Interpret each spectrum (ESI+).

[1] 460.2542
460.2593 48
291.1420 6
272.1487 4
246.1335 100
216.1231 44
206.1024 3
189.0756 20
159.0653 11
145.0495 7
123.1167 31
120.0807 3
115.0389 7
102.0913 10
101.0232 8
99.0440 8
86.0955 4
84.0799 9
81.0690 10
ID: C22H38NO9+; most likely C22H37NO9 as [M+H]+. No structure assigned. Retention time: 2.1 min.
Structure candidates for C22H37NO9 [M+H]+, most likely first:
COC(=O)CCC(=O)OC1CC(C)(C)N(CCOC(=O)CCC(=O)OCCO)C(C)(C)C1 (in silico): 20%
something else: 80%
Assigned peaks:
81.0690 = C6H9+
84.0799 = C5H10N+
99.0440 = C5H7O2+
101.0232 = C4H5O3+
102.0913 = C5H12NO+
115.0389 = C5H7O3+
123.1167 = C9H15+
145.0495 = C6H9O4+
159.0653 = C7H11O4+
189.0756 = C8H13O5+
216.1231 = C10H18NO4+
246.1335 = C11H20NO5+
272.1487 = C13H22NO5+
460.2593 = C22H38NO9+ (precursor)

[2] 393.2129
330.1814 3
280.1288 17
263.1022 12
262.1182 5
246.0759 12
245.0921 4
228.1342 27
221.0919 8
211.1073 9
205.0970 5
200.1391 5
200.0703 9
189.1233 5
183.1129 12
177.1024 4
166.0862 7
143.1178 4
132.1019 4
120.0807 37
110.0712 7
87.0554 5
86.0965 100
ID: [M+H]+ of C19H28N4O5; a weak lead is Leu-Asn-Phe, CC(C)CC(N)C(=O)NC(CC(N)=O)C(=O)NC(Cc1ccccc1)C(=O)O or something close to it. Class: Polypeptides. Retention time: 2.2 min.
Structure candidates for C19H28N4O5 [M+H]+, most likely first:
Leu-Asn-Phe, CC(C)CC(N)C(=O)NC(CC(N)=O)C(=O)NC(Cc1ccccc1)C(=O)O: 30%
Ile-Asn-Phe, CCC(C)C(N)C(=O)NC(CC(N)=O)C(=O)NC(Cc1ccccc1)C(=O)O: 10%
something else: 60%
Assigned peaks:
86.0965 = C5H12N+
87.0554 = C3H7N2O+
110.0712 = C5H8N3+
120.0807 = C8H10N+
166.0862 = C9H12NO2+
183.1129 = C9H15N2O2+
189.1233 = C8H17N2O3+
200.0703 = C12H10NO2+
200.1391 = C9H18N3O2+
205.0970 = C11H13N2O2+
211.1073 = C10H15N2O3+
221.0919 = C11H13N2O3+
228.1342 = C10H18N3O3+
246.0759 = C13H12NO4+
262.1182 = C13H16N3O3+
263.1022 = C13H15N2O4+
280.1288 = C13H18N3O4+

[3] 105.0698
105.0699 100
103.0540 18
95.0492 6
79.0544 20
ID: Ion formula C8H9+; adduct and structure open. May be an in-source fragment. Retention time: 2.2 min.

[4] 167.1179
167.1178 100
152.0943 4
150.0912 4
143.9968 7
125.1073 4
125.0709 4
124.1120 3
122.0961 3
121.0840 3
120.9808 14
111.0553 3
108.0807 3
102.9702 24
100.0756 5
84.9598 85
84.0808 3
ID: Ion formula C9H15N2O+; adduct and structure open. A better scan would help confirm this. Retention time: 1.9 min.

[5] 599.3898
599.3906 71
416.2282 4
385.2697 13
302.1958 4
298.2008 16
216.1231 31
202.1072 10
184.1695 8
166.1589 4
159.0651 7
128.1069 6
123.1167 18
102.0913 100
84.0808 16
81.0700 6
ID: By mass alone: 123.1167 C9H15+, 102.0913 C5H12NO+, 84.0808 C5H10N+, 81.0700 C6H9+. Formula candidates: C31H55N2O9+ (100% of fragment height). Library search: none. Retention time: 2.0 min.

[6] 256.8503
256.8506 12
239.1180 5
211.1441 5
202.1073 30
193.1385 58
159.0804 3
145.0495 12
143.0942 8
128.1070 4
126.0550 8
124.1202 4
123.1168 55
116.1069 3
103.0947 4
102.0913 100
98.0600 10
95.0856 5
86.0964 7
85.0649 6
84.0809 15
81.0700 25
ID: No formula scored well. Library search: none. Retention time: 2.0 min.

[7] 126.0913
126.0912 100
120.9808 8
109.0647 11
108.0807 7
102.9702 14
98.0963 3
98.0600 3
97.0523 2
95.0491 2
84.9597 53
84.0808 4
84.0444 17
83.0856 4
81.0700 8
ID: Ion formula C7H12NO+; adduct and structure open. Retention time: 1.9 min.

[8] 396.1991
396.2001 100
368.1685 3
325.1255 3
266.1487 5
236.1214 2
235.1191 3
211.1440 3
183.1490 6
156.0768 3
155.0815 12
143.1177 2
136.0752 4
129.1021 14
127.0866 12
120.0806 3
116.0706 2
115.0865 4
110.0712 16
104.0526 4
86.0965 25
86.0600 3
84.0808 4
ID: Neutral losses: C2H4 to 368.1685. By mass alone: 155.0815 C7H11N2O2+, 127.0866 C6H11N2O+, 120.0806 C8H10N+, 116.0706 C5H10NO2+, 115.0865 C5H11N2O+, 86.0965 C5H12N+, 86.0600 C4H8NO+, 84.0808 C5H10N+. No formula scored well. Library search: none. Retention time: 2.0 min.

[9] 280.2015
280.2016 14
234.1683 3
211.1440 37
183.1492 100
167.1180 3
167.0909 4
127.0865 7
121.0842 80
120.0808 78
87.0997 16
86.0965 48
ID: By mass alone: 127.0865 C6H11N2O+, 120.0808 C8H10N+, 86.0965 C5H12N+. Formula candidates: C15H26N3O2+ (84% of fragment height). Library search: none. Retention time: 2.1 min.

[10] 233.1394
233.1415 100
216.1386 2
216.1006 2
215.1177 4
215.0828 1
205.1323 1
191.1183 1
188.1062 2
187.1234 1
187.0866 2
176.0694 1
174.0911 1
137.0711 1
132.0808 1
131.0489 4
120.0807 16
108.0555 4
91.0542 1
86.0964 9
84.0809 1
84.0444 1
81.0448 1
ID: Formula candidates: C12H17N4O+ (86% of fragment height). Assuming C12H17N4O+: assigned ions: 191.1183 C11H15N2O+, 187.0866 C11H11N2O+, 174.0911 C11H12NO+, 137.0711 C7H9N2O+, 132.0808 C9H10N+, 131.0489 C9H7O+, 120.0807 C8H10N+, 108.0555 C5H6N3+, 91.0542 C7H7+, 86.0964 C5H12N+, 84.0809 C5H10N+, 84.0444 C4H6NO+, 81.0448 C4H5N2+. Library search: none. Retention time: 2.2 min.

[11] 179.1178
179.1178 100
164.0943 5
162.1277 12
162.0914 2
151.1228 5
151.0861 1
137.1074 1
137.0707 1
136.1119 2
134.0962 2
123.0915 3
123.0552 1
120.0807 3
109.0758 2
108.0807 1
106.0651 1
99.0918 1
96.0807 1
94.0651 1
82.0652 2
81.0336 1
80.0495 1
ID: Ion formula C10H15N2O+; adduct and structure open. Retention time: 2.2 min.
Assigned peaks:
80.0495 = C5H6N+ (C5H9NO lost)
81.0336 = C5H5O+ (C5H10N2 lost)
82.0652 = C5H8N+ (C5H7NO lost)
94.0651 = C6H8N+ (C4H7NO lost)
96.0807 = C6H10N+ (C4H5NO lost)
99.0918 = C5H11N2+ (C5H4O lost)
106.0651 = C7H8N+ (C3H7NO lost)
108.0807 = C7H10N+ (C3H5NO lost)
109.0758 = C6H9N2+ (C4H6O lost)
120.0807 = C8H10N+ (C2H5NO lost)
123.0552 = C6H7N2O+ (C4H8 lost)
123.0915 = C7H11N2+ (C3H4O lost)
134.0962 = C9H12N+ (CH3NO lost)
136.1119 = C9H14N+ (HNCO lost)
137.0707 = C7H9N2O+ (C3H6 lost)
137.1074 = C8H13N2+ (C2H2O lost)
151.0861 = C8H11N2O+ (C2H4 lost)
151.1228 = C9H15N2+ (CO lost)
162.0914 = C10H12NO+ (NH3 lost)
164.0943 = C9H12N2O+•
179.1178 = C10H15N2O+ (precursor)

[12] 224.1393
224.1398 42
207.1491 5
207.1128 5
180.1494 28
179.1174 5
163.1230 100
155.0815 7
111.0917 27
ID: C11H18N3O2+; most likely C11H17N3O2 as [M+H]+. No structure assigned. A better scan would help confirm this. Retention time: 1.8 min.
Assigned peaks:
111.0917 = C6H11N2+
155.0815 = C7H11N2O2+ (C4H7N lost)
163.1230 = C10H15N2+ (CH3NO2 lost)
179.1174 = C10H15N2O+ (CH3NO lost)
180.1494 = C10H18N3+ (CO2 lost)
207.1128 = C11H15N2O2+ (NH3 lost)
224.1398 = C11H18N3O2+ (precursor)

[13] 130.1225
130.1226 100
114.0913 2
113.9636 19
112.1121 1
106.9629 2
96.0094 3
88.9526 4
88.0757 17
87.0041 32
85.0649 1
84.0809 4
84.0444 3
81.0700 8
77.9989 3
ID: C7H16NO+; most likely C7H15NO as [M+H]+. No structure assigned. Retention time: 2.2 min.

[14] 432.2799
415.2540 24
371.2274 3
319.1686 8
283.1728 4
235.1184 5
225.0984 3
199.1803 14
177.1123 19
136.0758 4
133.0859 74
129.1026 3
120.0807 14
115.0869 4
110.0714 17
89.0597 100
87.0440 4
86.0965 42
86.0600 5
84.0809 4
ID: Best ion formula, uncertain: C18H42NO10+. Retention time: 2.0 min.
Assigned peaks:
87.0440 = C4H7O2+
89.0597 = C4H9O2+
133.0859 = C6H13O3+
177.1123 = C8H17O4+
235.1184 = C10H19O6+
415.2540 = C18H39O10+ (NH3 lost)

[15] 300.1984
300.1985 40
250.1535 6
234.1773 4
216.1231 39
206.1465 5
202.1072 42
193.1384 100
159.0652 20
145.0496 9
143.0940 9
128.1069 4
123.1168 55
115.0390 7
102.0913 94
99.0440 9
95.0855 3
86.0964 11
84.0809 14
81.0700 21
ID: By mass alone: 123.1168 C9H15+, 102.0913 C5H12NO+, 86.0964 C5H12N+, 84.0809 C5H10N+, 81.0700 C6H9+. No formula scored well. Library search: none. Retention time: 2.1 min.

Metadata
Source: Homo sapiens
MS platform: Q Exactive
Method: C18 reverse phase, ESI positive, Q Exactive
Extract: methanol-water (1:1)
Clinical group: no disease reported
Material: tooth powder
Data set: phase2 1000 teeth
Keywords: Teeth, Stains
Accession: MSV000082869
